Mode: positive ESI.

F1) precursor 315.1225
• 105.0336 44 (C7H5O+ benzoyl)
• 106.0356 6
• 121.1017 3
• 149.0592 100 (C9H9O2+ (piece *CCOC(=O)c1ccccc1))
• 150.0616 10
• 190.9999 4
• 193.0421 4
What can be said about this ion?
[M+H]+ of C18H18O5, probably Diethylene glycol dibenzoate, O=C(OCCOCCOC(=O)c1ccccc1)c1ccccc1. tR 7 s.
Chance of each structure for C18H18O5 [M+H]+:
  Diethylene glycol dibenzoate, O=C(OCCOCCOC(=O)c1ccccc1)c1ccccc1 (0.71)
  not listed (0.29)

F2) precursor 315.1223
• 97.0649 4 (C6H9O+)
• 105.0331 38 (C7H5O+ benzoyl)
• 106.0359 8
• 149.0595 100 (C9H9O2+ (piece *CCOC(=O)c1ccccc1))
• 150.0618 10
• 181.0779 4
• 259.1351 4
Annotation?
[M+H]+ of C18H18O5, probably Diethylene glycol dibenzoate, O=C(OCCOCCOC(=O)c1ccccc1)c1ccccc1. tR 60 s.
Chance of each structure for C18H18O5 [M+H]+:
  Diethylene glycol dibenzoate, O=C(OCCOCCOC(=O)c1ccccc1)c1ccccc1 (0.71)
  not listed (0.29)

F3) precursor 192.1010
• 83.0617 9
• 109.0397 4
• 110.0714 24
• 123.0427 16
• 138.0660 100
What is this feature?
Low-mass fragments fit 138.0660 C6H8N3O+. tR 89 s.

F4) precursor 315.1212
• 105.0335 31 (C7H5O+ benzoyl)
• 149.0591 100 (C9H9O2+ (piece *CCOC(=O)c1ccccc1))
• 150.0651 12
• 179.1045 5
• 195.0874 3
Annotation?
[M+H]+ of C18H18O5, probably Diethylene glycol dibenzoate, O=C(OCCOCCOC(=O)c1ccccc1)c1ccccc1. tR 102 s.
Chance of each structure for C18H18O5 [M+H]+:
  Diethylene glycol dibenzoate, O=C(OCCOCCOC(=O)c1ccccc1)c1ccccc1 (0.72)
  not listed (0.28)

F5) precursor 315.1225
• 105.0328 32 (C7H5O+ benzoyl)
• 123.0796 4
• 149.0592 100 (C9H9O2+ (piece *CCOC(=O)c1ccccc1))
• 150.0638 13
• 179.1085 6
• 181.0833 4
• 195.0938 4
Identity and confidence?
[M+H]+ of C18H18O5, probably Diethylene glycol dibenzoate, O=C(OCCOCCOC(=O)c1ccccc1)c1ccccc1. tR 204 s.
Chance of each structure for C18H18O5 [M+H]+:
  Diethylene glycol dibenzoate, O=C(OCCOCCOC(=O)c1ccccc1)c1ccccc1 (0.71)
  not listed (0.29)

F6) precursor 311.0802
• 92.0498 13 (C6H6N+ (piece *c1ccc(N)cc1))
• 108.0444 45 (C6H6NO+)
• 141.0527 5
• 154.0605 12 (C6H8N3O2+ (piece *Nc1cc(OC)nc(OC)n1))
• 155.0675 8
• 156.0108 38 (C6H6NO2S+ (piece *S(=O)(=O)c1ccc(N)cc1))
• 156.0762 100 (C6H10N3O2+ (piece *Nc1cc(OC)nc(OC)n1))
• 157.0479 4
• 157.0795 8
• 173.0577 9
• 218.0218 8 (C6H8N3O4S+ (piece *S(=O)(=O)Nc1cc(OC)nc(OC)n1))
• 230.0798 5
• 245.1021 11 (C12H13N4O2+ (H2O2S lost))
• 311.0803 16 (precursor)
What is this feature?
[M+H]+ of C12H14N4O4S, probably Sulfadimethoxine, COc1cc(NS(=O)(=O)c2ccc(N)cc2)nc(OC)n1. Class: Benzene and substituted derivatives. tR 235 s.
Chance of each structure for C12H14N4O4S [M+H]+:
  Sulfadimethoxine, COc1cc(NS(=O)(=O)c2ccc(N)cc2)nc(OC)n1 (0.79)
  sulphamoprine, COc1cc(OC)nc(NS(=O)(=O)c2ccc(N)cc2)n1 (0.09)
  Sulfadoxine, COc1ncnc(NS(=O)(=O)c2ccc(N)cc2)c1OC (0.05)
  not listed (0.07)

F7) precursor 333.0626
• 105.0336 27 (C7H5O+)
• 123.0788 4
• 149.0598 100 (C9H9O2+ (C3H5N4NaO2S lost))
• 150.0624 15
• 177.0503 6
• 333.0625 42 (precursor)
Identity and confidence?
[M+Na]+ of C12H14N4O4S, probably Sulfadimethoxine, COc1cc(NS(=O)(=O)c2ccc(N)cc2)nc(OC)n1. Class: Benzene and substituted derivatives. Another ion of the same compound would help confirm this. tR 235 s.

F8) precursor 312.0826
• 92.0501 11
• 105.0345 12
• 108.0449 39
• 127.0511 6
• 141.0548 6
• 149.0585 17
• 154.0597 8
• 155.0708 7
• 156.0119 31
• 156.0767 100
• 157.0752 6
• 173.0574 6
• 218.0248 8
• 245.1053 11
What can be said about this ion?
Low-mass fragments fit 156.0767 C6H10N3O2+, 141.0548 C7H9O3+. tR 240 s.

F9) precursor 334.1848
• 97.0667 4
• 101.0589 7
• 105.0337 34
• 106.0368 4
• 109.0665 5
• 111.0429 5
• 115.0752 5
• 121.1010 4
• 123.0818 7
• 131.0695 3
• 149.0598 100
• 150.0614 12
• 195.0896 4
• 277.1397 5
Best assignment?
Low-mass fragments fit 115.0752 C6H11O2+. Candidate ion formulas, none certain: C15H28NO7+ (43% of fragment height). tR 259 s.

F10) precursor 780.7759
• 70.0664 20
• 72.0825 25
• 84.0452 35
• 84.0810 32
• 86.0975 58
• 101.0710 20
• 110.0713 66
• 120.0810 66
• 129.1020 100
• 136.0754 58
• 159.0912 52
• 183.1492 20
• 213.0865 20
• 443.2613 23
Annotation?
Low-mass fragments fit 159.0912 C10H11N2+, 136.0754 C8H10NO+, 129.1020 C6H13N2O+, 120.0810 C8H10N+, 110.0713 C5H8N3+, 101.0710 C4H9N2O+, 84.0810 C5H10N+. Possible markers: 159.0912 (tryptophan immonium), 136.0754 (tyrosine immonium), 120.0810 (phenylalanine immonium). tR 282 s.

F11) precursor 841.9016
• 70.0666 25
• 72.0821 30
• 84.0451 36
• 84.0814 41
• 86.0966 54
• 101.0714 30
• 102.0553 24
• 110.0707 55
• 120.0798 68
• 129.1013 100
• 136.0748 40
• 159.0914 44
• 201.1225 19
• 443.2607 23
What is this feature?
Low-mass fragments fit 159.0914 C10H11N2+, 110.0707 C5H8N3+, 102.0553 C4H8NO2+, 86.0966 C5H12N+. Possible markers: 159.0914 (tryptophan immonium), 110.0707 (histidine immonium), 86.0966 (leucine or isoleucine immonium). tR 283 s.

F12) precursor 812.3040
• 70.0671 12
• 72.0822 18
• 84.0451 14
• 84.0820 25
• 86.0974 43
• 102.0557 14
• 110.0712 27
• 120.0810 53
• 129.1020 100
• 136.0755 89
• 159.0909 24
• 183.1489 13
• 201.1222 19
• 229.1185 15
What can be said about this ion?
Low-mass fragments fit 136.0755 C8H10NO+, 129.1020 C6H13N2O+, 120.0810 C8H10N+, 110.0712 C5H8N3+. Possible markers: 136.0755 (tyrosine immonium), 120.0810 (phenylalanine immonium), 110.0712 (histidine immonium). tR 288 s.

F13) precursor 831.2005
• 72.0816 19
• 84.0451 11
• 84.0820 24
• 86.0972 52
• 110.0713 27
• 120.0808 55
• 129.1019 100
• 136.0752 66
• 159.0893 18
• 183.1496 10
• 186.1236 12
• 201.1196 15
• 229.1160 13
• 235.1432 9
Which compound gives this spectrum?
Low-mass fragments fit 136.0752 C8H10NO+, 129.1019 C6H13N2O+, 120.0808 C8H10N+, 110.0713 C5H8N3+. Possible markers: 136.0752 (tyrosine immonium), 120.0808 (phenylalanine immonium), 110.0713 (histidine immonium). tR 293 s.

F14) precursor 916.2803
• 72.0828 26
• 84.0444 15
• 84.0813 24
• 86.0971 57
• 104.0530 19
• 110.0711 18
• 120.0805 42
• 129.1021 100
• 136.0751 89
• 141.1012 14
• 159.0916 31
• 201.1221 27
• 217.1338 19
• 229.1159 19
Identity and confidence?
Low-mass fragments fit 159.0916 C10H11N2+, 136.0751 C8H10NO+, 129.1021 C6H13N2O+, 120.0805 C8H10N+, 110.0711 C5H8N3+, 84.0444 C4H6NO+. Possible markers: 159.0916 (tryptophan immonium), 136.0751 (tyrosine immonium), 120.0805 (phenylalanine immonium). tR 293 s.

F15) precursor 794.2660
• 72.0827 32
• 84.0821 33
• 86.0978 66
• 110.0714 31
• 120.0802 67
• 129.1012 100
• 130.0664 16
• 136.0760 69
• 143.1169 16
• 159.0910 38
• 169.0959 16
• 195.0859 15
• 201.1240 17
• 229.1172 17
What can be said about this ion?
Low-mass fragments fit 136.0760 C8H10NO+, 120.0802 C8H10N+, 110.0714 C5H8N3+. Possible markers: 136.0760 (tyrosine immonium), 120.0802 (phenylalanine immonium), 110.0714 (histidine immonium). tR 295 s.

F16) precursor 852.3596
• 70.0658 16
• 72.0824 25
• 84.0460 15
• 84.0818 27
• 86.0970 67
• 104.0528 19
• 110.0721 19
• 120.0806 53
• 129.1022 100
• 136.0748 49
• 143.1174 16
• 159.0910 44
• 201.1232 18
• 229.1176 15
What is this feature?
Low-mass fragments fit 143.1174 C7H15N2O+, 129.1022 C6H13N2O+, 120.0806 C8H10N+. Possible markers: 120.0806 (phenylalanine immonium). tR 298 s.

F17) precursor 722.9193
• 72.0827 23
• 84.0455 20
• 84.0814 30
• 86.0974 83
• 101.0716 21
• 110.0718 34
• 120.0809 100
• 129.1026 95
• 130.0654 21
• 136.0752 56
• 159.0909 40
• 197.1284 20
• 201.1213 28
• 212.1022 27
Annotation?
Low-mass fragments fit 136.0752 C8H10NO+, 130.0654 C9H8N+, 129.1026 C6H13N2O+, 120.0809 C8H10N+. Possible markers: 136.0752 (tyrosine immonium), 130.0654 (indole methylene), 120.0809 (phenylalanine immonium). tR 301 s.

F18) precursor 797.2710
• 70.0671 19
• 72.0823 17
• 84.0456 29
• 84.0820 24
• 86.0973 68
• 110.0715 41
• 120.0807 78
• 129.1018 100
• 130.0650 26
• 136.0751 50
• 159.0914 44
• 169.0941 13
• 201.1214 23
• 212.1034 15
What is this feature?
Low-mass fragments fit 159.0914 C10H11N2+, 136.0751 C8H10NO+, 130.0650 C9H8N+, 129.1018 C6H13N2O+, 120.0807 C8H10N+, 110.0715 C5H8N3+. Possible markers: 159.0914 (tryptophan immonium), 136.0751 (tyrosine immonium), 130.0650 (indole methylene). tR 301 s.

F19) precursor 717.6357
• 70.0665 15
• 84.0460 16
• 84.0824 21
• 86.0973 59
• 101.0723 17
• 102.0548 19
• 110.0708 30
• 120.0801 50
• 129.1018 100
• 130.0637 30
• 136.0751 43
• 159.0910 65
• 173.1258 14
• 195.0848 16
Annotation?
Low-mass fragments fit 129.1018 C6H13N2O+, 110.0708 C5H8N3+, 102.0548 C4H8NO2+. Possible markers: 110.0708 (histidine immonium). tR 303 s.

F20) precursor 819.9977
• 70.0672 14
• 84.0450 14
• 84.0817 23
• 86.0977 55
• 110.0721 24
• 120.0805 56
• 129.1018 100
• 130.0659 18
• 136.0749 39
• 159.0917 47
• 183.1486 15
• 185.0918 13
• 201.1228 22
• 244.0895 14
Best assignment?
Low-mass fragments fit 159.0917 C10H11N2+, 129.1018 C6H13N2O+, 120.0805 C8H10N+. Possible markers: 159.0917 (tryptophan immonium), 120.0805 (phenylalanine immonium). tR 304 s.

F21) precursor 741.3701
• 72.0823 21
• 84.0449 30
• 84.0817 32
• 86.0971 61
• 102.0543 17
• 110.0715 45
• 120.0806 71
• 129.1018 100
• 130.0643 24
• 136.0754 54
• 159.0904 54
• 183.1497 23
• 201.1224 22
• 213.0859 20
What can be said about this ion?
Low-mass fragments fit 136.0754 C8H10NO+, 129.1018 C6H13N2O+, 120.0806 C8H10N+, 110.0715 C5H8N3+. Possible markers: 136.0754 (tyrosine immonium), 120.0806 (phenylalanine immonium), 110.0715 (histidine immonium). tR 305 s.

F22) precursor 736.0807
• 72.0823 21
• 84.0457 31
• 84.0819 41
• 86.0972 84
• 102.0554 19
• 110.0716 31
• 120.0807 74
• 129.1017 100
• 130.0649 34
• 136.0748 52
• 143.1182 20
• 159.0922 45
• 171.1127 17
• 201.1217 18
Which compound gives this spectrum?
Low-mass fragments fit 171.1127 C8H15N2O2+, 130.0649 C9H8N+, 129.1017 C6H13N2O+, 120.0807 C8H10N+, 110.0716 C5H8N3+. Possible markers: 130.0649 (indole methylene), 120.0807 (phenylalanine immonium), 110.0716 (histidine immonium). tR 305 s.

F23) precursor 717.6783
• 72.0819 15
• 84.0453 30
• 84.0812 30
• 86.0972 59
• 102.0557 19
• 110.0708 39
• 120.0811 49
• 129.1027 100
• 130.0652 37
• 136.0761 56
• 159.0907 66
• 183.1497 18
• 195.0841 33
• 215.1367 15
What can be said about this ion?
Low-mass fragments fit 130.0652 C9H8N+, 120.0811 C8H10N+, 110.0708 C5H8N3+. Possible markers: 130.0652 (indole methylene), 120.0811 (phenylalanine immonium), 110.0708 (histidine immonium). tR 308 s.

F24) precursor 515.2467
• 121.0626 12
• 123.0406 22
• 137.0560 17
• 179.0656 13
• 181.0814 14
• 195.0876 100
• 196.0891 14
• 197.0759 14
• 237.1069 10
• 253.1039 9 (C9H13N6O3+)
• 269.1392 10 (C15H17N4O+)
• 271.1108 9
• 295.1131 11 (C10H19N2O8+)
• 311.1490 14 (C16H23O6+)
Annotation?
Ion formula probably C21H35N6O9+. This spectrum alone may not be enough to confirm it. tR 345 s.

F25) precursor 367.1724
• 83.0876 6
• 99.0458 7
• 107.0502 6
• 121.0632 8
• 123.0405 10
• 123.0787 8 (C6H12NaO+)
• 137.0574 9
• 138.0682 6
• 181.0825 9
• 195.0856 100
• 196.0883 11
• 197.0802 8
• 209.0779 10
• 237.1098 8
Annotation?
Ion formula probably C17H28NaO7+. This spectrum alone may not be enough to confirm it. tR 359 s.

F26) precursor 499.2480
• 123.0425 20
• 137.0552 11
• 138.0653 10
• 181.0842 20
• 193.0837 9
• 195.0870 100
• 197.0787 12
• 221.1185 7
• 223.0936 6
• 237.1092 9
• 239.1238 8
• 253.1384 7
• 255.1182 15
• 309.1678 12 (C15H26NaO5+ (C8H14O5 lost))
Best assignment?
Ion formula probably C23H40NaO10+. tR 423 s.

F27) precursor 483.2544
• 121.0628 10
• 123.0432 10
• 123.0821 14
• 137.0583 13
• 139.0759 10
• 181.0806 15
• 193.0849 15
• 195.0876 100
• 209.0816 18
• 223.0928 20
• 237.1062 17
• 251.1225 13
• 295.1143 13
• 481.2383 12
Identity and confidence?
Unassigned. tR 462 s.

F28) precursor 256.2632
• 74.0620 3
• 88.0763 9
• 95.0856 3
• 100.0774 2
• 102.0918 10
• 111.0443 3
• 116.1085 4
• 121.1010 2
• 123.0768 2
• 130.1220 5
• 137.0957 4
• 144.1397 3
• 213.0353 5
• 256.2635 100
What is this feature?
C16H34NO+; most likely C16H33NO as [M+H]+. No structure assigned. tR 467 s.

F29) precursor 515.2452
• 123.0415 39
• 123.0787 15 (C6H9N3+•)
• 137.0572 20
• 181.0840 32
• 193.0815 17
• 195.0879 100
• 196.0917 15
• 197.0781 28
• 209.0757 23
• 237.1080 21
• 251.1252 21 (C10H15N6O2+)
• 253.1064 17 (C13H17O5+)
• 255.1207 28
• 271.1148 18 (C9H15N6O4+)
Annotation?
Ion formula probably C21H35N6O9+. This spectrum alone may not be enough to confirm it. tR 474 s.

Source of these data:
Instrument: maXis
Sample metadata: run type: blank
Data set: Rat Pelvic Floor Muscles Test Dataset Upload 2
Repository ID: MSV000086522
